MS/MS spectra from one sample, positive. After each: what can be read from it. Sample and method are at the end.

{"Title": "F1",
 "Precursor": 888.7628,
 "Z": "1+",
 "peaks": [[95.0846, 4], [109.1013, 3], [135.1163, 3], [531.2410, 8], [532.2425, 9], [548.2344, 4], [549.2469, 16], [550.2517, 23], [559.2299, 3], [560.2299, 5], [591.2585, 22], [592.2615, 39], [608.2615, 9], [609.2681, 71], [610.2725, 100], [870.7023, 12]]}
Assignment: Tentative composition C55H102NO7+. Some main peaks are unassigned, so the spectrum may be mixed. Retention 25.0 min.

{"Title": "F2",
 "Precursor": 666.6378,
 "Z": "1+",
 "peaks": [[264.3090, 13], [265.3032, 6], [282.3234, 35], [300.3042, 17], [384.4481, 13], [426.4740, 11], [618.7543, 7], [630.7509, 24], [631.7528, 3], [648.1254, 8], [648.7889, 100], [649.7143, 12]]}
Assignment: The ion is C42H84NO4+. A better scan would help confirm this. Some main peaks are unassigned, so the spectrum may be mixed. Retention 24.9 min.

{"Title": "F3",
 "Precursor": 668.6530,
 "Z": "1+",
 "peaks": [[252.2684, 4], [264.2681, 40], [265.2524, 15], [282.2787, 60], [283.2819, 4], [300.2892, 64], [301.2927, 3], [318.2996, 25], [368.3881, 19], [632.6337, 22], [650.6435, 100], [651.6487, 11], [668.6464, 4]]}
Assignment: Precursor loses H2O to 650.6435, 2 H2O to 632.6337. Likely the lipid Cer 42:0;O3 (C42H85NO4, [M+H]+). Retention 25.1 min.

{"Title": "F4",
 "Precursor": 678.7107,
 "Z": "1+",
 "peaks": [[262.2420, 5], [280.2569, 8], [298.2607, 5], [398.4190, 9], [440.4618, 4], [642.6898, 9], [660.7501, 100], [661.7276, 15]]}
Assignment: Likely inorganic or metal-containing ion. A better scan would help confirm this. Retention 25.0 min.

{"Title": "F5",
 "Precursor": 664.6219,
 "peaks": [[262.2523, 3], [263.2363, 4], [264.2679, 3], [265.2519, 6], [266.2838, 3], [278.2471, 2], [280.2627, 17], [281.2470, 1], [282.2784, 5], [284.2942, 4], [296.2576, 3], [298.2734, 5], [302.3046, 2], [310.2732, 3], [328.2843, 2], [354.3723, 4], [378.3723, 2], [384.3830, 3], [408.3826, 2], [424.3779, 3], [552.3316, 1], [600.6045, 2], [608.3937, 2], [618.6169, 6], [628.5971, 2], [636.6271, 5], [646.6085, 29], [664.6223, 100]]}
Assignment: Precursor loses CO to 636.6271, CH2O2 to 618.6169. Likely the lipid Cer 42:2;O3 (C42H81NO4, [M+H]+). Retention 25.0 min.

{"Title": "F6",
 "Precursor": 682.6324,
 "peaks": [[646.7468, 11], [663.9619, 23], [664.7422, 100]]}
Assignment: Tentative composition C42H84NO5+. Retention 24.9 min.

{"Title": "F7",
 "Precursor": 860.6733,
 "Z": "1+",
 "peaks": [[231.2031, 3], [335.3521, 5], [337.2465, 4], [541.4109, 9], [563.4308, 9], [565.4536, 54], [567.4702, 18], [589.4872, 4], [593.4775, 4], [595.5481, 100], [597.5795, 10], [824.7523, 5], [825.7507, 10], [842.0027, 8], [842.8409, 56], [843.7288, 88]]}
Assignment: Tentative composition C55H90NO6+. A better scan would help confirm this. Retention 25.0 min.

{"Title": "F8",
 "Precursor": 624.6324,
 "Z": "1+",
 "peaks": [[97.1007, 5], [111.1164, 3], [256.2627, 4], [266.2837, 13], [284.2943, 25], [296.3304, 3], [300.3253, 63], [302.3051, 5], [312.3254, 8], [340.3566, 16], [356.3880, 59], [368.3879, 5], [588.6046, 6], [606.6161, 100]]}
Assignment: Likely inorganic or metal-containing ion. A better scan would help confirm this. Retention 25.1 min.

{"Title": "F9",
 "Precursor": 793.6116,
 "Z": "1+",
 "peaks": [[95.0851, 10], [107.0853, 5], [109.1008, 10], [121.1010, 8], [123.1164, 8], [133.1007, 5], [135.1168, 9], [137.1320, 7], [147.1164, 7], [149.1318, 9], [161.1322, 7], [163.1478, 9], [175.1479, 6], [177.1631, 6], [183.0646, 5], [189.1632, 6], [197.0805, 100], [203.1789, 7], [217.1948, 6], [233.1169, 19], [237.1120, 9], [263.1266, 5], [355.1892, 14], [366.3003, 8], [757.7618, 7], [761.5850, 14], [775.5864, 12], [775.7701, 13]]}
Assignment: Precursor loses CH4O to 761.5850. Low-mass fragments fit 163.1478 C12H19+, 149.1318 C11H17+, 135.1168 C10H15+, 109.1008 C8H13+, 95.0851 C7H11+. No formula scored well. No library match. Retention 25.0 min.

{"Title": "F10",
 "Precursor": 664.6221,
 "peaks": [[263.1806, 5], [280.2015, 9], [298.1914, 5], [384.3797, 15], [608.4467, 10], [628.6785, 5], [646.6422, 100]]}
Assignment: Tentative composition C42H82NO4+. A better scan would help confirm this. Some main peaks are unassigned, so the spectrum may be mixed. Retention 24.8 min.

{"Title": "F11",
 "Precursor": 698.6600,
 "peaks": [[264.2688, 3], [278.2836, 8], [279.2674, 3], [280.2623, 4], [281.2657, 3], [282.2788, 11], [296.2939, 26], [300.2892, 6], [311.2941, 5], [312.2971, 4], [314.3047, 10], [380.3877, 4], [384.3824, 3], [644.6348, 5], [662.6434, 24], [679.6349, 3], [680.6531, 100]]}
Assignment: A weak lead: Cer 43:0;O4, C43H87NO5, [M+H]+. Retention 25.0 min.

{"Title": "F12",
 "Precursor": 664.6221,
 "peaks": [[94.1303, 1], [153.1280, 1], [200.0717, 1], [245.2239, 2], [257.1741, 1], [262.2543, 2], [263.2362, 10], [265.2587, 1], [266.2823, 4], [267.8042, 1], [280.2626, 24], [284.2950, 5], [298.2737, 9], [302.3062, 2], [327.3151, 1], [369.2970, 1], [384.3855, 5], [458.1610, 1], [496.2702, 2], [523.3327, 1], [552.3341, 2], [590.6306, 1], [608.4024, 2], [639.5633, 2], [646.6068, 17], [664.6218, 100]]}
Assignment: Likely the lipid Cer 42:2;O3 (C42H81NO4, [M+H]+). A better scan would help confirm this. Retention 24.8 min.

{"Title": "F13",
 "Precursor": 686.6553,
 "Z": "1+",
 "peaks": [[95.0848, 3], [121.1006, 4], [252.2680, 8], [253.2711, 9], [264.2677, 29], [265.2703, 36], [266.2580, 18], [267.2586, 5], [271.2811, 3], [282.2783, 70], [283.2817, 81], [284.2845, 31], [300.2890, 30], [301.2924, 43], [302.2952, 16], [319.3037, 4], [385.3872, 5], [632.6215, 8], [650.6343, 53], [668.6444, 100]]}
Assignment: Precursor loses H2O to 668.6444, 2 H2O to 650.6343. Tentative composition C42H86NO5+. What was isolated is the M+2 isotope of that ion. Retention 25.1 min.

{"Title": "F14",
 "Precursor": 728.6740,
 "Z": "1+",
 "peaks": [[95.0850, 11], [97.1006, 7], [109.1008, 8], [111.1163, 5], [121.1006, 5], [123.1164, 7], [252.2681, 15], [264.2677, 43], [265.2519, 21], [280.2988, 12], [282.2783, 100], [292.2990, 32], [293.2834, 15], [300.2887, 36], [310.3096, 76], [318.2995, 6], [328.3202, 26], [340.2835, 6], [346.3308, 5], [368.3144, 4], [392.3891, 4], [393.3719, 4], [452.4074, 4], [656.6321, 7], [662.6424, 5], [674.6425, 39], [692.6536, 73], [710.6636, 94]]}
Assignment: Precursor loses H2O to 710.6636, 2 H2O to 692.6536, 3 H2O to 674.6425. A weak lead: Cer 44:0;O5, C44H89NO6, [M+H]+. Retention 25.1 min.

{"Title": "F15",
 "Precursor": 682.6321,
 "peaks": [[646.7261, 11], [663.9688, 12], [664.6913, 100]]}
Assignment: Likely inorganic or metal-containing ion. Retention 25.1 min.

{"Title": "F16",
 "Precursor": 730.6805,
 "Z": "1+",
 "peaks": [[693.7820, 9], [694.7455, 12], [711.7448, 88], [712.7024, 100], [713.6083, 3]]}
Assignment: Tentative composition C44H90NO6+. What was isolated is the M+2 isotope of that ion. Retention 25.0 min.

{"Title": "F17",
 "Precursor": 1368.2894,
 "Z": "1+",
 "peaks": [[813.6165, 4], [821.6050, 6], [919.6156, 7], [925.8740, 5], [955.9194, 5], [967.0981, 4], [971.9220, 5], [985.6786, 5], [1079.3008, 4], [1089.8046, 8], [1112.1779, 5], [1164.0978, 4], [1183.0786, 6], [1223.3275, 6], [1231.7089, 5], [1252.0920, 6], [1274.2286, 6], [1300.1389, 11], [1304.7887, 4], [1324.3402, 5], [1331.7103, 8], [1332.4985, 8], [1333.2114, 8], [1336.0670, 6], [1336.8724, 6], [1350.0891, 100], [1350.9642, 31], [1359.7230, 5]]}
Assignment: The ion is C84H171N2O10+. This ion alone may not settle the call. Some main peaks are unassigned, so the spectrum may be mixed. Retention 24.9 min.

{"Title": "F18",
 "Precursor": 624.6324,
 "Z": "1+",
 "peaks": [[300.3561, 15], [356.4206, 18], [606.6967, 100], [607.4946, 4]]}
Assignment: Likely inorganic or metal-containing ion. A better scan would help confirm this. Retention 25.1 min.

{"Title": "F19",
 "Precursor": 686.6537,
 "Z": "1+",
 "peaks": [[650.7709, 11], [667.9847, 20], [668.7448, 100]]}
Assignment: Likely inorganic or metal-containing ion. A better scan would help confirm this. Retention 24.9 min.

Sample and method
Source given for the study: soil microbial community
MS platform: LTQ Orbitrap Velos Pro
Sample metadata: method: LC-MS/MS positive mode, reversed-phase lipidomics; material: arid grassland soil; time: 30 min after wet-up; treatment: rewetting with water to 19% gravimetric water
Dataset: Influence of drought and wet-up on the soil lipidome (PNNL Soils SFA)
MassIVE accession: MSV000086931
